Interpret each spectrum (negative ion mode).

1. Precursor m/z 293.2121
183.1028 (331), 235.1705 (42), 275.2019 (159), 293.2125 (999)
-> Neutral losses: H2O to 275.2019. Tentatively the lipid FA 18:3;O (C18H30O3, [M-H]-).

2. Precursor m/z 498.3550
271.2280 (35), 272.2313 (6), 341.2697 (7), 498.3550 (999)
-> C26H48N3O6-; most likely C26H49N3O6 as [M-H]-. No structure assigned. A better scan would help confirm this.

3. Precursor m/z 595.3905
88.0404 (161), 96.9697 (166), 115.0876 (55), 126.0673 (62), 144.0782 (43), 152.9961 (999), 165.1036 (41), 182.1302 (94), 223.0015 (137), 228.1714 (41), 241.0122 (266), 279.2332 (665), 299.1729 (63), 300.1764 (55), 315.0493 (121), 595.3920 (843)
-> Composition C30H52N5O7-; not identified further. What was isolated is the M+1 isotope of that ion.

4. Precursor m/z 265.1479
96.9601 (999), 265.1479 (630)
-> Likely Dodecyl sulfate, CCCCCCCCCCCCOS(=O)(=O)O or a close isomer (C12H26O4S, [M-H]-).
Ranked candidates for C12H26O4S [M-H]-: Dodecyl sulfate, CCCCCCCCCCCCOS(=O)(=O)O: 0.79; none of these: 0.21

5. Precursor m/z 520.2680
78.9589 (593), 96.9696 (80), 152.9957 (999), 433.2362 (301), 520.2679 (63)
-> Tentatively the lipid LPS 18:2 (C24H44NO9P, [M-H]-).

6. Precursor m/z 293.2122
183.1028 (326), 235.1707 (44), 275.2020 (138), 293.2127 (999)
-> Neutral losses: H2O to 275.2020. Tentatively the lipid FA 18:3;O (C18H30O3, [M-H]-).

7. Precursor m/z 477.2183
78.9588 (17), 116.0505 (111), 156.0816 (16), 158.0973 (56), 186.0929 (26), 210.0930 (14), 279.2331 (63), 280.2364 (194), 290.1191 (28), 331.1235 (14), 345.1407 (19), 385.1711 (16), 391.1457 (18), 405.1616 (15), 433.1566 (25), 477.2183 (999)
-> By mass alone: 158.0973 C11H12N-, 156.0816 C11H10N-, 116.0505 C8H6N-. No formula scored well. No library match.

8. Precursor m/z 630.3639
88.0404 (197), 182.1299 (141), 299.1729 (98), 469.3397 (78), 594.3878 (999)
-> Neutral losses: HCl to 594.3878. C30H53ClN5O7-; most likely C30H53N5O7 as [M+Cl]-. No structure assigned.
Ranked candidates for C30H53N5O7 [M+Cl]-: emericellamide C, CCCCCCCC1OC(=O)C(C)NC(=O)C(C)NC(=O)C(CC(C)C)NC(=O)C(C(C)C)NC(=O)CNC(=O)C1C: 0.10; emericellamide D, CCCCCCC(C)C1CC(=O)NCC(=O)NC(C(C)C)C(=O)NC(CC(C)C)C(=O)NC(C)C(=O)NC(C)C(=O)O1: 0.06; none of these: 0.84

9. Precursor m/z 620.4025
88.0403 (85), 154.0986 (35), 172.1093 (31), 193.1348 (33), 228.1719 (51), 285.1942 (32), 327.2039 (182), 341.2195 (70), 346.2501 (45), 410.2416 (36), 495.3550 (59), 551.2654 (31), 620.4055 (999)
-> Tentative composition C32H54N5O7-.

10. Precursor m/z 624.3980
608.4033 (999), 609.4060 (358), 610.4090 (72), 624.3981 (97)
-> Composition C31H54N5O8-; not identified further. A better scan would help confirm this.

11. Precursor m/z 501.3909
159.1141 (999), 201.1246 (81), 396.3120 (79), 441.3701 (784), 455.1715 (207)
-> Neutral losses: C2H4O2 to 441.3701. By mass alone: 159.1141 C7H15N2O2-. Tentative formulas, best first: C27H53N2O6-, score 0.76. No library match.

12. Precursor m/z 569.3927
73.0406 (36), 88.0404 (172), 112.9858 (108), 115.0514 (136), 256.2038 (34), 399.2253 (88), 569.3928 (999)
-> Tentative composition C29H53N4O7-.

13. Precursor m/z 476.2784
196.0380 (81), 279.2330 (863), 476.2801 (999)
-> C23H43NO7P-; most likely C23H44NO7P as [M-H]-. No structure assigned.

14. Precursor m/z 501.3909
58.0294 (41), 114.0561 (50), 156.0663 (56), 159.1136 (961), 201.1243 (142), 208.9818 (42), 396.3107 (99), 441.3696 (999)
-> Neutral losses: C2H4O2 to 441.3696. By mass alone: 159.1136 C7H15N2O2-, 156.0663 C7H10NO3-, 114.0561 C5H8NO2-. Tentative formulas, best first: C27H53N2O6-, score 0.85. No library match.

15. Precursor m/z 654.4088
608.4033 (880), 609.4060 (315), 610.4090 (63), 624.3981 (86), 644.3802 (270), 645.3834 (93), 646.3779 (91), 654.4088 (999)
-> Neutral losses: CH2O2 to 608.4033. Composition C32H56N5O9-; not identified further. A better scan would help confirm this.

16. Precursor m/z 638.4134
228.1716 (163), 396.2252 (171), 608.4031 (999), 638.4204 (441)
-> Neutral losses: CH2O to 608.4031. Tentative composition C32H56N5O8-.

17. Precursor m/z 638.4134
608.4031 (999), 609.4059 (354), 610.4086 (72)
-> Neutral losses: CH2O to 608.4031. C32H56N5O8-; most likely C32H57N5O8 as [M-H]-. No structure assigned. A better scan would help confirm this.

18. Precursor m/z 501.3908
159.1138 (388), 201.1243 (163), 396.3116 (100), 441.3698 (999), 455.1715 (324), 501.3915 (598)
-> Neutral losses: C2H4O2 to 441.3698. By mass alone: 159.1138 C7H15N2O2-. No formula scored well. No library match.

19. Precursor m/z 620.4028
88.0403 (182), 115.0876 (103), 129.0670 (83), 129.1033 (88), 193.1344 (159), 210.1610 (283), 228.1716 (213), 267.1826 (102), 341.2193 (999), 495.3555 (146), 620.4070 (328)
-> C32H54N5O7-; most likely C32H55N5O7 as [M-H]-. No structure assigned. Class: Peptidomimetics.

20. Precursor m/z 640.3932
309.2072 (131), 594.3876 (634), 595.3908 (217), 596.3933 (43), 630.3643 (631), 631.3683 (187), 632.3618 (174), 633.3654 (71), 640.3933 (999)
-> Neutral losses: CH2O2 to 594.3876. Tentative composition C31H54N5O9-.

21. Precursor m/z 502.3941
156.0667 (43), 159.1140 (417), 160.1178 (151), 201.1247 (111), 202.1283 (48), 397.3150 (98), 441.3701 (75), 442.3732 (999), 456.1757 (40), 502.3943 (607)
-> Neutral losses: C2H4O2 to 442.3732. By mass alone: 159.1140 C7H15N2O2-. No formula scored well. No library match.

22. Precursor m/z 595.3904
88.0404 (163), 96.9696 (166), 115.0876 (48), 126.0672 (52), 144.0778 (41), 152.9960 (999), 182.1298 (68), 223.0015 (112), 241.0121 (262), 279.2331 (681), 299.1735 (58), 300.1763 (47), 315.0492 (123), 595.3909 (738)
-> Composition C30H52N5O7-; not identified further. What was isolated is the M+1 isotope of that ion.
